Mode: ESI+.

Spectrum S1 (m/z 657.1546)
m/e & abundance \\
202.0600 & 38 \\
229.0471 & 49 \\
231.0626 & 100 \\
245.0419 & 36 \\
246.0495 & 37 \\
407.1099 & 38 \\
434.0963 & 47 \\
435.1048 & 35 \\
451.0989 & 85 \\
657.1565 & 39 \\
Best ion formula, uncertain: C33H30NaO13+. Estimated probability 0.59. Observed at 4.9 min.
Peak formulas, by exact mass: 657.1565 C33H30NaO13+ (precursor); 435.1048 C22H20NaO8+; 407.1099 C21H20NaO7+; 246.0495 C11H11NaO5+•; 245.0419 C11H10NaO5+; 231.0626 C11H12NaO4+; 229.0471 C11H10NaO4+; 202.0600 C10H11NaO3+•

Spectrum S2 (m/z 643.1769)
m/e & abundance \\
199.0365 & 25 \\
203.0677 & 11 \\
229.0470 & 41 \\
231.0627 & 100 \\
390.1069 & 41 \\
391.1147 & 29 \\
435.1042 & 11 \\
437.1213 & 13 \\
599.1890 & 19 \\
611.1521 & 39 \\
Likely formula C33H32O12 ([M+Na]+, ion C33H32NaO12+). Estimated probability 0.90. Observed at 4.9 min.
Peak formulas, by exact mass: 611.1521 C32H28NaO11+ (loss of CH4O); 599.1890 C32H32NaO10+ (loss of CO2); 437.1213 C22H22NaO8+; 391.1147 C21H20NaO6+; 390.1069 C21H19NaO6+•; 231.0627 C11H12NaO4+; 229.0470 C11H10NaO4+; 203.0677 C10H12NaO3+; 199.0365 C10H8NaO3+

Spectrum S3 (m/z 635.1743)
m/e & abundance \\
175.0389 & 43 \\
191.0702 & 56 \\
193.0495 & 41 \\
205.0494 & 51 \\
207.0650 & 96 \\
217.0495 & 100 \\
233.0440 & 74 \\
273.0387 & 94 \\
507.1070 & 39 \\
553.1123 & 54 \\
Best ion formula, uncertain: C33H31O13+. This ion alone may not settle the call. Estimated probability 0.79. Observed at 5.0 min.
Peak formulas, by exact mass: 553.1123 C31H21O10+ (loss of C2H10O3); 507.1070 C30H19O8+; 233.0440 C12H9O5+; 217.0495 C12H9O4+; 207.0650 C11H11O4+; 205.0494 C11H9O4+; 193.0495 C10H9O4+; 191.0702 C11H11O3+; 175.0389 C10H7O3+

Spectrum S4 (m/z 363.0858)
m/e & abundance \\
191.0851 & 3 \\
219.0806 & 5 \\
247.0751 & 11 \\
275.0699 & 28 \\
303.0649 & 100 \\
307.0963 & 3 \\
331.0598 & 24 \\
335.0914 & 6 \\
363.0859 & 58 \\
Best ion formula, uncertain: C21H15O6+. Estimated probability 0.81. Observed at 5.0 min.
Peak formulas, by exact mass: 363.0859 C21H15O6+ (precursor); 335.0914 C20H15O5+ (loss of CO); 331.0598 C20H11O5+ (loss of CH4O); 303.0649 C19H11O4+ (loss of C2H4O2); 275.0699 C18H11O3+ (loss of C3H4O3); 247.0751 C17H11O2+; 219.0806 C16H11O+

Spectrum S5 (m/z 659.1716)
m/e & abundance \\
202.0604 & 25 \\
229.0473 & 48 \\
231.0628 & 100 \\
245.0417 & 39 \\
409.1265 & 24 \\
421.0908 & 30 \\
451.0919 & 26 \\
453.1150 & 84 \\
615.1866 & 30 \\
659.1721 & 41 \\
Best ion formula, uncertain: C33H32NaO13+. This ion alone may not settle the call. Estimated probability 0.69. Observed at 5.0 min.
Peak formulas, by exact mass: 659.1721 C33H32NaO13+ (precursor); 615.1866 C32H32NaO11+ (loss of CO2); 453.1150 C22H22NaO9+; 421.0908 C21H18NaO8+; 409.1265 C21H22NaO7+; 245.0417 C11H10NaO5+; 231.0628 C11H12NaO4+; 229.0473 C11H10NaO4+; 202.0604 C10H11NaO3+•

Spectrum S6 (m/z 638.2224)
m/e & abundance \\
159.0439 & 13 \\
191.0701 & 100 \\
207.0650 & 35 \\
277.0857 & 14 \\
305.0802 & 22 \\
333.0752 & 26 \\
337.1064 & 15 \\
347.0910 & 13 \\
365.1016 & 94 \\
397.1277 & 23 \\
Likely formula C33H32O12 ([M+NH4]+, ion C33H36NO12+). Estimated probability 0.88. Observed at 5.0 min.
Peak formulas, by exact mass: 397.1277 C22H21O7+; 365.1016 C21H17O6+; 347.0910 C21H15O5+; 333.0752 C20H13O5+; 277.0857 C18H13O3+; 207.0650 C11H11O4+; 191.0701 C11H11O3+; 159.0439 C10H7O2+

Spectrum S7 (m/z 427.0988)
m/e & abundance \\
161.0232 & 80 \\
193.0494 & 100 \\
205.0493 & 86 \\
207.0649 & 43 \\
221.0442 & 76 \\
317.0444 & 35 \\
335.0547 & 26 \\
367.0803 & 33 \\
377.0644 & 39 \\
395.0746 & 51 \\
Losses from the precursor: CH4O to 395.0746. Candidate ion formulas, none certain: C20H20NaO9+ 0.16. Observed at 5.0 min.

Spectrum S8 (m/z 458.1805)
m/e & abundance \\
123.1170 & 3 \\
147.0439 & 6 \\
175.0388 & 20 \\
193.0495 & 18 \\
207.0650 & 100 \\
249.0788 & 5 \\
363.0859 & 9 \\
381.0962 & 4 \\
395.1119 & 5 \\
Likely formula C24H24O8 ([M+NH4]+, ion C24H28NO8+). This scan alone may not settle the call. Estimated probability 0.81. Observed at 5.0 min.
Peak formulas, by exact mass: 395.1119 C22H19O7+ (loss of C2H9NO); 363.0859 C21H15O6+ (loss of C3H13NO2); 207.0650 C11H11O4+; 193.0495 C10H9O4+; 175.0388 C10H7O3+; 147.0439 C9H7O2+

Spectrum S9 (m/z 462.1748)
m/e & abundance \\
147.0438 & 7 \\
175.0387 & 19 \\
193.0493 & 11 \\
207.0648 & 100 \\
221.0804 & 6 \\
Likely formula C23H24O9 ([M+NH4]+, ion C23H28NO9+). Estimated probability 0.80. Observed at 5.1 min.
Peak formulas, by exact mass: 221.0804 C12H13O4+; 207.0648 C11H11O4+; 193.0493 C10H9O4+; 175.0387 C10H7O3+; 147.0438 C9H7O2+

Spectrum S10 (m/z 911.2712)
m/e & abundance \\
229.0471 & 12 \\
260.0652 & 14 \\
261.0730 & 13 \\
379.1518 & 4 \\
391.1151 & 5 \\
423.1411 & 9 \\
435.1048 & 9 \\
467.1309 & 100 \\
Best ion formula, uncertain: C46H48NaO18+. Estimated probability 0.81. Observed at 5.1 min.
Peak formulas, by exact mass: 467.1309 C23H24NaO9+; 435.1048 C22H20NaO8+; 423.1411 C22H24NaO7+; 391.1151 C21H20NaO6+; 261.0730 C12H14NaO5+; 260.0652 C12H13NaO5+•; 229.0471 C11H10NaO4+

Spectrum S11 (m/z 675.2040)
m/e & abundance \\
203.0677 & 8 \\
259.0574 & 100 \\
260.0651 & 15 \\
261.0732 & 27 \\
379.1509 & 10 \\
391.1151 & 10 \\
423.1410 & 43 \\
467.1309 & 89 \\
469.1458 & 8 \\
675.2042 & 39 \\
Likely formula C34H36O13 ([M+Na]+, ion C34H36NaO13+). Estimated probability 0.88. Observed at 5.1 min.
Peak formulas, by exact mass: 675.2042 C34H36NaO13+ (precursor); 469.1458 C32H21O4+; 467.1309 C23H24NaO9+; 423.1410 C22H24NaO7+; 391.1151 C21H20NaO6+; 261.0732 C12H14NaO5+; 260.0651 C12H13NaO5+•; 259.0574 C12H12NaO5+; 203.0677 C10H12NaO3+

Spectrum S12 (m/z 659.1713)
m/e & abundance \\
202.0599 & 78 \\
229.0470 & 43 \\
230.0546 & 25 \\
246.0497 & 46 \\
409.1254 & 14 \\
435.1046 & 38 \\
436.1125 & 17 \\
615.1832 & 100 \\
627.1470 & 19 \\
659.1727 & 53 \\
Likely formula C33H32O13 ([M+Na]+, ion C33H32NaO13+). This ion alone may not settle the call. Estimated probability 0.81. Observed at 5.1 min.
Peak formulas, by exact mass: 659.1727 C33H32NaO13+ (precursor); 627.1470 C32H28NaO12+ (loss of CH4O); 615.1832 C32H32NaO11+ (loss of CO2); 436.1125 C22H21NaO8+•; 435.1046 C22H20NaO8+; 409.1254 C21H22NaO7+; 246.0497 C11H11NaO5+•; 230.0546 C11H11NaO4+•; 229.0470 C11H10NaO4+; 202.0599 C10H11NaO3+•

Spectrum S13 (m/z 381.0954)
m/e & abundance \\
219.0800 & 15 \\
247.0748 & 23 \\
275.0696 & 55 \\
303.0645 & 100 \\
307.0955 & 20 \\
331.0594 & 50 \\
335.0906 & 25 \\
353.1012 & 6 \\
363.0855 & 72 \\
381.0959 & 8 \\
Best ion formula, uncertain: C21H17O7+. Observed at 5.1 min.

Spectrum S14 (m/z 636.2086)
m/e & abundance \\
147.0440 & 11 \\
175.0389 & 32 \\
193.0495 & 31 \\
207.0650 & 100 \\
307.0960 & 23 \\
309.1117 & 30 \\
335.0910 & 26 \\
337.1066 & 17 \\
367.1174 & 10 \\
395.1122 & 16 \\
Best ion formula, uncertain: C33H34NO12+. Estimated probability 0.78. Observed at 5.1 min.
Peak formulas, by exact mass: 395.1122 C22H19O7+; 367.1174 C21H19O6+; 337.1066 C20H17O5+; 335.0910 C20H15O5+; 309.1117 C19H17O4+; 307.0960 C19H15O4+; 207.0650 C11H11O4+; 193.0495 C10H9O4+; 175.0389 C10H7O3+; 147.0440 C9H7O2+

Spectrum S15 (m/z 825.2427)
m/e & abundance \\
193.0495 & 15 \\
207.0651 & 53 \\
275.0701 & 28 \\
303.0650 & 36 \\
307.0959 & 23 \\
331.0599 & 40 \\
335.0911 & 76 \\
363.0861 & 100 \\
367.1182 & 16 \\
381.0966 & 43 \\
Best ion formula, uncertain: C44H41O16+. Estimated probability 0.53. Observed at 5.1 min.
Peak formulas, by exact mass: 381.0966 C21H17O7+; 367.1182 C21H19O6+; 363.0861 C21H15O6+; 335.0911 C20H15O5+; 331.0599 C20H11O5+; 303.0650 C19H11O4+; 275.0701 C18H11O3+; 207.0651 C11H11O4+; 193.0495 C10H9O4+

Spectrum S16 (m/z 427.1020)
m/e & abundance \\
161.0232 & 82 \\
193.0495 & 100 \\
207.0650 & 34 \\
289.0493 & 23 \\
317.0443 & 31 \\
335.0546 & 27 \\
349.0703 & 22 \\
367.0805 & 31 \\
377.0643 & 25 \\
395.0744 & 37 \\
Best ion formula, uncertain: C22H19O9+. This scan alone may not settle the call. Estimated probability 0.71. Observed at 5.1 min.
Peak formulas, by exact mass: 349.0703 C20H13O6+ (loss of C2H6O3); 335.0546 C19H11O6+ (loss of C3H8O3); 207.0650 C11H11O4+; 193.0495 C10H9O4+; 161.0232 C9H5O3+

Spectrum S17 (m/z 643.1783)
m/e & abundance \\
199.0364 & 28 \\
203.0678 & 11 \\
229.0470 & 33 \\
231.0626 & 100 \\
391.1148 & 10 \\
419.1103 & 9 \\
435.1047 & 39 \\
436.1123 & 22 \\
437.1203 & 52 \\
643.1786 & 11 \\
Likely formula C33H32O12 ([M+Na]+, ion C33H32NaO12+). Estimated probability 0.86. Observed at 5.1 min.
Peak formulas, by exact mass: 643.1786 C33H32NaO12+ (precursor); 437.1203 C22H22NaO8+; 436.1123 C22H21NaO8+•; 435.1047 C22H20NaO8+; 419.1103 C22H20NaO7+; 391.1148 C21H20NaO6+; 231.0626 C11H12NaO4+; 229.0470 C11H10NaO4+; 203.0678 C10H12NaO3+; 199.0364 C10H8NaO3+

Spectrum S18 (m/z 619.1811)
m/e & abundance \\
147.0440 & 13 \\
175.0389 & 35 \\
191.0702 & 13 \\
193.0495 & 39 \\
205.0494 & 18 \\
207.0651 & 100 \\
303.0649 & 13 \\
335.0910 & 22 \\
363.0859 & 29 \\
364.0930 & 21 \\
Best ion formula, uncertain: C33H31O12+. Estimated probability 0.75. Observed at 5.2 min.
Peak formulas, by exact mass: 363.0859 C21H15O6+; 335.0910 C20H15O5+; 303.0649 C19H11O4+; 207.0651 C11H11O4+; 205.0494 C11H9O4+; 193.0495 C10H9O4+; 191.0702 C11H11O3+; 175.0389 C10H7O3+; 147.0440 C9H7O2+

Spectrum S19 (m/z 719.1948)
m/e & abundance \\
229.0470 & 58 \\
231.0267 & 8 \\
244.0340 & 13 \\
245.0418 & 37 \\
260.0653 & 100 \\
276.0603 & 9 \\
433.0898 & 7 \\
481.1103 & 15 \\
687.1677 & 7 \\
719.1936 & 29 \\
Likely formula C35H36O15 ([M+Na]+, ion C35H36NaO15+). This ion alone may not settle the call. Estimated probability 0.84. Observed at 5.2 min.
Peak formulas, by exact mass: 719.1936 C35H36NaO15+ (precursor); 687.1677 C34H32NaO14+ (loss of CH4O); 481.1103 C23H22NaO10+; 433.0898 C22H18NaO8+; 260.0653 C12H13NaO5+•; 245.0418 C11H10NaO5+; 244.0340 C11H9NaO5+•; 231.0267 C10H8NaO5+; 229.0470 C11H10NaO4+

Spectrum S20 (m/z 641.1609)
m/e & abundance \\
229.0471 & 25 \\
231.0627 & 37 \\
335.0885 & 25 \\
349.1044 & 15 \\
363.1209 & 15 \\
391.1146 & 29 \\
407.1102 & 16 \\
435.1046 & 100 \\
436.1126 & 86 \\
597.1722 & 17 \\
Best ion formula, uncertain: C33H30NaO12+. This ion alone may not settle the call. Estimated probability 0.69. Observed at 5.2 min.
Peak formulas, by exact mass: 597.1722 C32H30NaO10+ (loss of CO2); 436.1126 C22H21NaO8+•; 435.1046 C22H20NaO8+; 407.1102 C21H20NaO7+; 391.1146 C21H20NaO6+; 363.1209 C20H20NaO5+; 349.1044 C19H18NaO5+; 335.0885 C18H16NaO5+; 231.0627 C11H12NaO4+; 229.0471 C11H10NaO4+

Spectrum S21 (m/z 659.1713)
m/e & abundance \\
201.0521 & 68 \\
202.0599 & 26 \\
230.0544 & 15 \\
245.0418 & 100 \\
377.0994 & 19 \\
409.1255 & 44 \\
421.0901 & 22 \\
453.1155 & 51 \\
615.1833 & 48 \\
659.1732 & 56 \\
Likely formula C33H32O13 ([M+Na]+, ion C33H32NaO13+). This ion alone may not settle the call. Estimated probability 0.73. Observed at 5.2 min.
Peak formulas, by exact mass: 659.1732 C33H32NaO13+ (precursor); 615.1833 C32H32NaO11+ (loss of CO2); 453.1155 C22H22NaO9+; 421.0901 C21H18NaO8+; 409.1255 C21H22NaO7+; 377.0994 C20H18NaO6+; 245.0418 C11H10NaO5+; 202.0599 C10H11NaO3+•; 201.0521 C10H10NaO3+

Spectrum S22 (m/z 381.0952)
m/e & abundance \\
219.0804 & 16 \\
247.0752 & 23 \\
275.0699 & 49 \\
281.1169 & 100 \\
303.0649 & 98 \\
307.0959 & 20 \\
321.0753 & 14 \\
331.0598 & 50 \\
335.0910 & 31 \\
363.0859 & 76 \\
Best ion formula, uncertain: C21H17O7+. Estimated probability 0.66. Observed at 5.2 min.
Peak formulas, by exact mass: 363.0859 C21H15O6+ (loss of H2O); 335.0910 C20H15O5+ (loss of CH2O2); 331.0598 C20H11O5+ (loss of CH6O2); 321.0753 C19H13O5+ (loss of C2H4O2); 303.0649 C19H11O4+ (loss of C2H6O3); 281.1169 C18H17O3+ (loss of C3O4); 275.0699 C18H11O3+; 247.0752 C17H11O2+; 219.0804 C16H11O+

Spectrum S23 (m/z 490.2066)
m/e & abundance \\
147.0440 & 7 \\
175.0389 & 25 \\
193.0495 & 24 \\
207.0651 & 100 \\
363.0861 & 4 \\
Best ion formula, uncertain: C25H32NO9+. Estimated probability 0.51. Observed at 5.2 min.
Peak formulas, by exact mass: 207.0651 C11H11O4+; 193.0495 C10H9O4+; 175.0389 C10H7O3+; 147.0440 C9H7O2+

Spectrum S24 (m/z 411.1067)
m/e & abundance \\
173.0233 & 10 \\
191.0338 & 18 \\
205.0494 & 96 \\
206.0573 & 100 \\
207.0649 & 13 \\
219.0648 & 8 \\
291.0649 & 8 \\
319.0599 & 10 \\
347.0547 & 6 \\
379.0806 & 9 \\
Best ion formula, uncertain: C22H19O8+. Estimated probability 0.52. Observed at 5.2 min.
Peak formulas, by exact mass: 379.0806 C21H15O7+ (loss of CH4O); 347.0547 C20H11O6+ (loss of C2H8O2); 319.0599 C19H11O5+ (loss of C3H8O3); 291.0649 C18H11O4+; 219.0648 C12H11O4+; 207.0649 C11H11O4+; 206.0573 C11H10O4+•; 205.0494 C11H9O4+; 191.0338 C10H7O4+

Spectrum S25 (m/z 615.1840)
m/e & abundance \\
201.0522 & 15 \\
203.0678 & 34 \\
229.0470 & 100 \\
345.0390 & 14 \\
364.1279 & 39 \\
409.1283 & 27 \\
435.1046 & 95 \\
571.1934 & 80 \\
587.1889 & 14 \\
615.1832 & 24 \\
Likely formula C32H32O11 ([M+Na]+, ion C32H32NaO11+). Estimated probability 0.73. Observed at 5.2 min.
Peak formulas, by exact mass: 615.1832 C32H32NaO11+ (precursor); 587.1889 C31H32NaO10+ (loss of CO); 571.1934 C31H32NaO9+ (loss of CO2); 435.1046 C22H20NaO8+; 409.1283 C23H21O7+; 364.1279 C20H21NaO5+•; 229.0470 C11H10NaO4+; 203.0678 C10H12NaO3+; 201.0522 C10H10NaO3+

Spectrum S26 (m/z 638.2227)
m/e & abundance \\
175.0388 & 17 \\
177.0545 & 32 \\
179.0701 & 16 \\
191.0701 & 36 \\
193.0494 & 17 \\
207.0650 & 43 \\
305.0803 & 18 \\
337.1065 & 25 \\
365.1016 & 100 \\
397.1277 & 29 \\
Likely formula C33H32O12 ([M+NH4]+, ion C33H36NO12+). Estimated probability 0.89. Observed at 5.2 min.
Peak formulas, by exact mass: 397.1277 C22H21O7+; 365.1016 C21H17O6+; 337.1065 C20H17O5+; 305.0803 C19H13O4+; 207.0650 C11H11O4+; 193.0494 C10H9O4+; 191.0701 C11H11O3+; 179.0701 C10H11O3+; 177.0545 C10H9O3+; 175.0388 C10H7O3+

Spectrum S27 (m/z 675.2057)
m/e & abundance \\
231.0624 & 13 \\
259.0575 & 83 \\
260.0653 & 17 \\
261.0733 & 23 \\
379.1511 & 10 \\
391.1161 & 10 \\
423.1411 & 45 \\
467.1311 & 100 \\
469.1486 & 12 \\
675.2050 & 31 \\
Likely formula C34H36O13 ([M+Na]+, ion C34H36NaO13+). Estimated probability 0.87. Observed at 5.2 min.
Peak formulas, by exact mass: 675.2050 C34H36NaO13+ (precursor); 467.1311 C23H24NaO9+; 423.1411 C22H24NaO7+; 391.1161 C21H20NaO6+; 379.1511 C21H24NaO5+; 261.0733 C12H14NaO5+; 260.0653 C12H13NaO5+•; 259.0575 C12H12NaO5+; 231.0624 C11H12NaO4+

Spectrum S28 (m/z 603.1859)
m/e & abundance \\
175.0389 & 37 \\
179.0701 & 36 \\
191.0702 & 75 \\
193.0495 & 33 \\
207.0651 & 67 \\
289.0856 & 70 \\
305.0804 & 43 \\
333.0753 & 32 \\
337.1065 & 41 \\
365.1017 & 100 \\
Candidate ion formulas, none certain: C33H31O11+ 0.76. If right, neutral C33H30O11, [M+H]+. Assuming C33H31O11+: fragments: 365.1017 C21H17O6+, 337.1065 C20H17O5+, 333.0753 C20H13O5+, 305.0804 C19H13O4+, 289.0856 C19H13O3+, 207.0651 C11H11O4+, 193.0495 C10H9O4+, 191.0702 C11H11O3+, 179.0701 C10H11O3+, 175.0389 C10H7O3+. Observed at 5.3 min.

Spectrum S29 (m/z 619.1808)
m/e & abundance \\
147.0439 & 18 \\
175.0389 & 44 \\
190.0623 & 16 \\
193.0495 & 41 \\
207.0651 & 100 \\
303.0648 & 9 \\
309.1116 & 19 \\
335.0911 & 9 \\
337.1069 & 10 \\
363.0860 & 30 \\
Best ion formula, uncertain: C33H31O12+. Estimated probability 0.75. Observed at 5.3 min.
Peak formulas, by exact mass: 363.0860 C21H15O6+; 337.1069 C20H17O5+; 335.0911 C20H15O5+; 309.1116 C19H17O4+; 303.0648 C19H11O4+; 207.0651 C11H11O4+; 193.0495 C10H9O4+; 190.0623 C11H10O3+•; 175.0389 C10H7O3+; 147.0439 C9H7O2+

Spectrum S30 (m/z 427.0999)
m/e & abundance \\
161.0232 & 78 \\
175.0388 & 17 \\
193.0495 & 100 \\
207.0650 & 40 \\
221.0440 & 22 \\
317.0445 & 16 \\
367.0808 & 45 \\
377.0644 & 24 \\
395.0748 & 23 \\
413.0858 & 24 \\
Losses from the precursor: CH4O to 395.0748, C2H4O2 to 367.0808. Candidate ion formulas, none certain: C20H20NaO9+ 0.66. If right, neutral C20H20O9, [M+Na]+. Assuming C20H20NaO9+: fragment formulas: 413.0858 C19H18NaO9+, 395.0748 C19H16NaO8+, 221.0440 C11H9O5+, 207.0650 C11H11O4+, 193.0495 C10H9O4+, 175.0388 C10H7O3+, 161.0232 C9H5O3+. Observed at 5.3 min.

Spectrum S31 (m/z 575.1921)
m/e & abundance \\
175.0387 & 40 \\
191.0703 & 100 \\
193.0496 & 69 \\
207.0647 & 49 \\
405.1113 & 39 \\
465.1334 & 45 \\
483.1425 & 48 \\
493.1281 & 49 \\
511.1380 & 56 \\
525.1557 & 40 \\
Likely formula C32H30O10 ([M+H]+, ion C32H31O10+). This scan alone may not settle the call. Estimated probability 0.82. Observed at 5.3 min.
Peak formulas, by exact mass: 525.1557 C31H25O8+ (loss of CH6O2); 511.1380 C30H23O8+ (loss of C2H8O2); 493.1281 C30H21O7+ (loss of C2H10O3); 465.1334 C29H21O6+; 207.0647 C11H11O4+; 193.0496 C10H9O4+; 191.0703 C11H11O3+; 175.0387 C10H7O3+

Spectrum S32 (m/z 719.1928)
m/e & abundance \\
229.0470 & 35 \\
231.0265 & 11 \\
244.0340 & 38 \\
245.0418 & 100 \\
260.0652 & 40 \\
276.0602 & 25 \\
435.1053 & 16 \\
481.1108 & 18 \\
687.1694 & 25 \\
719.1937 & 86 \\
Likely formula C35H36O15 ([M+Na]+, ion C35H36NaO15+). This ion alone may not settle the call. Estimated probability 0.82. Observed at 5.3 min.
Peak formulas, by exact mass: 719.1937 C35H36NaO15+ (precursor); 687.1694 C34H32NaO14+ (loss of CH4O); 481.1108 C23H22NaO10+; 435.1053 C22H20NaO8+; 276.0602 C12H13NaO6+•; 260.0652 C12H13NaO5+•; 245.0418 C11H10NaO5+; 244.0340 C11H9NaO5+•; 231.0265 C10H8NaO5+; 229.0470 C11H10NaO4+

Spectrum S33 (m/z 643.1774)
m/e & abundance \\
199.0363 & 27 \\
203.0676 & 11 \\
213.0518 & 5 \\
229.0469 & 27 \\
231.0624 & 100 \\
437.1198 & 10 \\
Likely formula C33H32O12 ([M+Na]+, ion C33H32NaO12+). Estimated probability 0.80. Observed at 5.3 min.
Peak formulas, by exact mass: 437.1198 C31H17O3+; 231.0624 C11H12NaO4+; 229.0469 C11H10NaO4+; 213.0518 C11H10NaO3+; 203.0676 C10H12NaO3+; 199.0363 C10H8NaO3+

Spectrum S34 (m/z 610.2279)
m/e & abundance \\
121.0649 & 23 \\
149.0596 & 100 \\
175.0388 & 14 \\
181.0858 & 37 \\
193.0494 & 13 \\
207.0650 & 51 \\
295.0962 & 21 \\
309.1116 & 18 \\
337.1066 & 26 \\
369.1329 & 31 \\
Likely formula C32H32O11 ([M+NH4]+, ion C32H36NO11+). Estimated probability 0.78. Observed at 5.3 min.
Peak formulas, by exact mass: 369.1329 C21H21O6+; 337.1066 C20H17O5+; 309.1116 C19H17O4+; 295.0962 C18H15O4+; 207.0650 C11H11O4+; 193.0494 C10H9O4+; 181.0858 C10H13O3+; 175.0388 C10H7O3+; 149.0596 C9H9O2+; 121.0649 C8H9O+

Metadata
Organism or sample type: Stachytarpheta cayennensis
Acquired on: Q Exactive
Extract: methanol-water (4:1)
Latitude and longitude as deposited: 21.64 N, 158.05 W
Method: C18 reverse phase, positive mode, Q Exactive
Material: plant
Project: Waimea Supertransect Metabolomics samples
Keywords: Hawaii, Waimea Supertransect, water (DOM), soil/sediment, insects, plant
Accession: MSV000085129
